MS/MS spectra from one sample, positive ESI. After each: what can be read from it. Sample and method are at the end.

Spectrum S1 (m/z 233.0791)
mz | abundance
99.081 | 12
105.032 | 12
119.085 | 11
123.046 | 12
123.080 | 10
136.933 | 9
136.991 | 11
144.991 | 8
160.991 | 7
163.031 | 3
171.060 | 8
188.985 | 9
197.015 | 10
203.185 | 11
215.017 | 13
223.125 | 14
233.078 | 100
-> Ion formula C11H14NaO4+; adduct and structure open. Another ion of the same compound would help confirm this. Elutes at 5.3 min.

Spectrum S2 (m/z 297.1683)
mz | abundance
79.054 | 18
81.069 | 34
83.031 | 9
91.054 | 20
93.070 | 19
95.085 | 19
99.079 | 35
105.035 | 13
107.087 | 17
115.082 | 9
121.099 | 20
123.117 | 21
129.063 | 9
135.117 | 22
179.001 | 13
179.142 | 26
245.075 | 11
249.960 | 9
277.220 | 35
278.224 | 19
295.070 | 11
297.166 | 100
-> Best ion formula, uncertain: C14H26NaO5+. Another ion of the same compound would help confirm this. Elutes at 5.4 min.

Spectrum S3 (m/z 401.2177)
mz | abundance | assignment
85.026 | 5 | 
97.027 | 10 | 
97.104 | 4 | 
113.023 | 16 | C5H5O3+
123.008 | 72 | 
124.013 | 5 | 
141.018 | 59 | C6H5O4+
142.021 | 4 | 
159.028 | 55 | 
160.034 | 6 | 
169.014 | 59 | C7H5O5+
187.026 | 100 | 
189.039 | 5 | C7H9O6+
197.004 | 5 | 
215.019 | 42 | C8H7O7+
216.022 | 8 | 
225.071 | 9 | 
226.079 | 5 | 
243.092 | 9 | 
271.077 | 7 | 
299.149 | 7 | C15H23O6+
399.251 | 14 | 
-> Best ion formula, uncertain: C20H33O8+. Another ion of the same compound would help confirm this. Elutes at 5.7 min.

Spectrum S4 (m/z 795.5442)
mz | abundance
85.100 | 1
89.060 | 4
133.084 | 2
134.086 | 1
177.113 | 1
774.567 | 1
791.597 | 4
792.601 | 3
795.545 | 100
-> Best ion formula, uncertain: C39H80NaO14+. Another ion of the same compound would help confirm this. Elutes at 5.9 min.

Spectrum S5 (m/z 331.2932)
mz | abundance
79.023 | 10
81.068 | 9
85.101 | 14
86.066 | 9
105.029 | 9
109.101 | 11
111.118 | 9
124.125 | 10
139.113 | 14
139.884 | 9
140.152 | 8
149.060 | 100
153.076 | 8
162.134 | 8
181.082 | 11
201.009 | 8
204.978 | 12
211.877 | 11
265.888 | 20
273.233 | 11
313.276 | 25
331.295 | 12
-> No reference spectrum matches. No confident formula. Low-mass fragments fit 109.101 C8H13+, 85.101 C6H13+. Elutes at 6.8 min.

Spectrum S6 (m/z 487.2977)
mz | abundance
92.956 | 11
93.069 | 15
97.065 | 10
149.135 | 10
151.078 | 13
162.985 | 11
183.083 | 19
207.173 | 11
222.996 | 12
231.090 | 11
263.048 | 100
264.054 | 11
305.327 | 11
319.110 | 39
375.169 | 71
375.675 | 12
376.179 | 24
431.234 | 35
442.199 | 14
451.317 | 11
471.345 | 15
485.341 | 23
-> Ion formula C29H44O4P+; adduct and structure open. This scan alone may not settle the call. Elutes at 6.8 min.

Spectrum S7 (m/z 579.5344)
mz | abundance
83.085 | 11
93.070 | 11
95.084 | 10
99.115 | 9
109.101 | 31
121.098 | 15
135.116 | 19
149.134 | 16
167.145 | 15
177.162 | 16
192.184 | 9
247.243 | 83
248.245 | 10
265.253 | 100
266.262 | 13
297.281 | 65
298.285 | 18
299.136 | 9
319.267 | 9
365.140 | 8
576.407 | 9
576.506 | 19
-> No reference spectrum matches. No confident formula. Low-mass fragments fit 109.101 C8H13+, 93.070 C7H9+, 83.085 C6H11+. Elutes at 7.7 min.

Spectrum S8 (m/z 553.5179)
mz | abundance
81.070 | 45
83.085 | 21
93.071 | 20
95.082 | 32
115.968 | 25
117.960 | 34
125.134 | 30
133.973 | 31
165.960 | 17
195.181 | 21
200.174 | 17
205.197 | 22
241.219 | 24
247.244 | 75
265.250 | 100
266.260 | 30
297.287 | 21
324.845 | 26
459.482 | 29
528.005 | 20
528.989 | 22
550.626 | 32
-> Best ion formula, uncertain: C35H69O4+. This scan alone may not settle the call. Much of the strong signal is not assigned to this ion. Elutes at 8.0 min.

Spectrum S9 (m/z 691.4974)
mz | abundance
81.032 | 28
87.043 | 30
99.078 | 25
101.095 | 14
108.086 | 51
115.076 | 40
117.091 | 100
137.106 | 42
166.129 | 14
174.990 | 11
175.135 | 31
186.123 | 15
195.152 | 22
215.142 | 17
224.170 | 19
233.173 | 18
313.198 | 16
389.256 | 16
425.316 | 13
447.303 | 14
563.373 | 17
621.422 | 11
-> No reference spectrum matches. No confident formula. Low-mass fragments fit 117.091 C6H13O2+, 115.076 C6H11O2+. Elutes at 8.9 min.

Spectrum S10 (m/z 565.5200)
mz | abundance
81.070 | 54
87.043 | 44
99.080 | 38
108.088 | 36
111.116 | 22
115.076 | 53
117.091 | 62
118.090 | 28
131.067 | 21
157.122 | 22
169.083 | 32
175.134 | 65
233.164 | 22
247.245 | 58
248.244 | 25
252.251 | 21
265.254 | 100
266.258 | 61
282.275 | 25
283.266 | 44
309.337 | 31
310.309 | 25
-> Best ion formula, uncertain: C36H69O4+. Elutes at 9.2 min.

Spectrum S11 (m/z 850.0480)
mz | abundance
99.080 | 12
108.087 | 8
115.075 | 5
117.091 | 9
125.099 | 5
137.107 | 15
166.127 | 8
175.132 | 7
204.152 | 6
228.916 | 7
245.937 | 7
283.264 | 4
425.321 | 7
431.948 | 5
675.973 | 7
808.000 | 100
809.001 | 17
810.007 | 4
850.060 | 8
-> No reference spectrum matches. No confident formula. Precursor loses C3H6 to 808.000. Low-mass fragments fit 137.107 C8H13N2+, 117.091 C6H13O2+, 115.075 C6H11O2+, 99.080 C6H11O+. Elutes at 9.3 min.

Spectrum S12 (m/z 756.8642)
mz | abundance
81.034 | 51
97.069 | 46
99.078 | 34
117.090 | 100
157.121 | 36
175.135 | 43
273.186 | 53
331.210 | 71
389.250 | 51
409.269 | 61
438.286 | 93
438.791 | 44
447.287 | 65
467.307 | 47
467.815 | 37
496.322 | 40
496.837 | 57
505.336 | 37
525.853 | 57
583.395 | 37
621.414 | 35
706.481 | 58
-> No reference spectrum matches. No confident formula. Low-mass fragments fit 81.034 C5H5O+. Elutes at 9.3 min.

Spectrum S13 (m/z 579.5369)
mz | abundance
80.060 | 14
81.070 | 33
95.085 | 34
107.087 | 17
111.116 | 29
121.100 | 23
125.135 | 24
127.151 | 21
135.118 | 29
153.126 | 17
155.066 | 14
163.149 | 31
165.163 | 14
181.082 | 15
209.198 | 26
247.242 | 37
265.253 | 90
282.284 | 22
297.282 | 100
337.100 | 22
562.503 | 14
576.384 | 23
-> Best ion formula, uncertain: C37H71O4+. Much of the strong signal is not assigned to this ion. Elutes at 9.3 min.

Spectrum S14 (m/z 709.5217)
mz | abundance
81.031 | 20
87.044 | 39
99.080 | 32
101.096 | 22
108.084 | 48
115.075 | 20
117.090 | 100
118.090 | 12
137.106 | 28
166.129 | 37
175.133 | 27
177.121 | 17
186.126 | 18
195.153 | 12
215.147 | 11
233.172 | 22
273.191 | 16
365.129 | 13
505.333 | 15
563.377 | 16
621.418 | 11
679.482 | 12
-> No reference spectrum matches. No confident formula. Low-mass fragments fit 101.096 C6H13O+, 99.080 C6H11O+, 87.044 C4H7O2+. Elutes at 9.5 min.

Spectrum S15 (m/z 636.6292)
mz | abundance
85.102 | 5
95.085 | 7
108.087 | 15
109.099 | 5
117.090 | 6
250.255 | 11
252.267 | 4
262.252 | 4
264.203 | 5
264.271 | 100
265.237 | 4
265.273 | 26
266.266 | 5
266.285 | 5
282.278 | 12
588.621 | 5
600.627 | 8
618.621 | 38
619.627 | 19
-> Best ion formula, uncertain: C41H82NO3+. Much of the strong signal is not assigned to this ion. Elutes at 9.7 min.

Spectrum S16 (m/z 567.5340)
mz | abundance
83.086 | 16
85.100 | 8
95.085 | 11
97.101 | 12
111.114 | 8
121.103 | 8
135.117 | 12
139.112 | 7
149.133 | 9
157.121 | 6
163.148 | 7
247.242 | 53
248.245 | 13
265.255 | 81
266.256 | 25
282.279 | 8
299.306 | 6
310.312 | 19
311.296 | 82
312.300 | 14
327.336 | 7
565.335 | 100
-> Best ion formula, uncertain: C36H71O4+. This scan alone may not settle the call. Elutes at 9.9 min.

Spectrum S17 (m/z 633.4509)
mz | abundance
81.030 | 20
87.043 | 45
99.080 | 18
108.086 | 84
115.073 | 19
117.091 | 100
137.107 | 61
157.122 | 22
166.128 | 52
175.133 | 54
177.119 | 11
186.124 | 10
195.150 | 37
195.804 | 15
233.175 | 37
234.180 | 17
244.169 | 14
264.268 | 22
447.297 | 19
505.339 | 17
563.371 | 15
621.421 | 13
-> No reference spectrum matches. No confident formula. Low-mass fragments fit 117.091 C6H13O2+, 99.080 C6H11O+. Elutes at 9.9 min.

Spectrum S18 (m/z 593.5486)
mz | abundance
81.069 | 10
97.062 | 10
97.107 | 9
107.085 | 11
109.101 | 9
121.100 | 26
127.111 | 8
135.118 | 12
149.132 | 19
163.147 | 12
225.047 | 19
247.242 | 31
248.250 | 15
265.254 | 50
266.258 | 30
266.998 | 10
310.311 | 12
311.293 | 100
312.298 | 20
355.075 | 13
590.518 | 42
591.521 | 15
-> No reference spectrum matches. No confident formula. Low-mass fragments fit 149.132 C11H17+, 109.101 C8H13+, 107.085 C8H11+. Elutes at 9.9 min.

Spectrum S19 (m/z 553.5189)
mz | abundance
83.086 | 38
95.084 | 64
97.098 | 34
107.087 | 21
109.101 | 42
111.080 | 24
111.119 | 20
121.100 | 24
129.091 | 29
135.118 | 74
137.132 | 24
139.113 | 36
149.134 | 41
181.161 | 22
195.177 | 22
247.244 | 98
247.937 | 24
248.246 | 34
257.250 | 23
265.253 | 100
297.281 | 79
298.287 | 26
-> Best ion formula, uncertain: C35H69O4+. This scan alone may not settle the call. Elutes at 9.9 min.

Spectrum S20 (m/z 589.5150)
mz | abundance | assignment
83.049 | 5 | C5H7O+
83.086 | 8 | C6H11+
93.070 | 10 | C7H9+
95.085 | 6 | C7H11+
97.103 | 11 | 
107.084 | 9 | 
109.103 | 4 | 
111.116 | 4 | C8H15+
125.097 | 4 | C8H13O+
135.116 | 12 | C10H15+
153.127 | 5 | C10H17O+
177.164 | 9 | C13H21+
247.242 | 16 | C18H31+
248.238 | 5 | 
265.254 | 20 | C18H33O+
311.297 | 43 | 
312.306 | 5 | 
355.077 | 5 | 
365.137 | 5 | 
537.297 | 4 | 
587.496 | 8 | 
589.517 | 100 | precursor
-> Best ion formula, uncertain: C36H70NaO4+. Elutes at 9.9 min.

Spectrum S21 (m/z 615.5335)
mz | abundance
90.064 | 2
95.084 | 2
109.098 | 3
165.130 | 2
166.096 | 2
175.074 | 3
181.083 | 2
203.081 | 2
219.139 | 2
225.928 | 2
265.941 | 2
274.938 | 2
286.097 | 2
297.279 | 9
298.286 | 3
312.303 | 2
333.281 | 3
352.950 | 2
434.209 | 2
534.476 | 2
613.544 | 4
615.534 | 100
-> Ion formula C38H72NaO4+; adduct and structure open. Another ion of the same compound would help confirm this. Elutes at 9.9 min.

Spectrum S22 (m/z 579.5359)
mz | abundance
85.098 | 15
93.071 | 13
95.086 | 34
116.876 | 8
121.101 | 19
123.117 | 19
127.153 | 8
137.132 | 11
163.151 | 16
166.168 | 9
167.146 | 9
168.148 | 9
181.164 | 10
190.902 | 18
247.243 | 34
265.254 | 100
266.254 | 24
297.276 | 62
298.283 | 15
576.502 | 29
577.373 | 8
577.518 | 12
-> Best ion formula, uncertain: C37H71O4+. Elutes at 10.0 min.

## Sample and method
Organism or sample type: Homo sapiens
Mass spectrometer: maXis
Preparation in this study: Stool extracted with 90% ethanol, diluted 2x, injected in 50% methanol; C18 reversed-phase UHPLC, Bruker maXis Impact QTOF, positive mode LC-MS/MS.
Sample: cesarean delivery: No; clinical group: rotavirus vaccine responder; treatment: antibiotic use: <1 month; material: stool; extract: 90% ethanol
Dataset: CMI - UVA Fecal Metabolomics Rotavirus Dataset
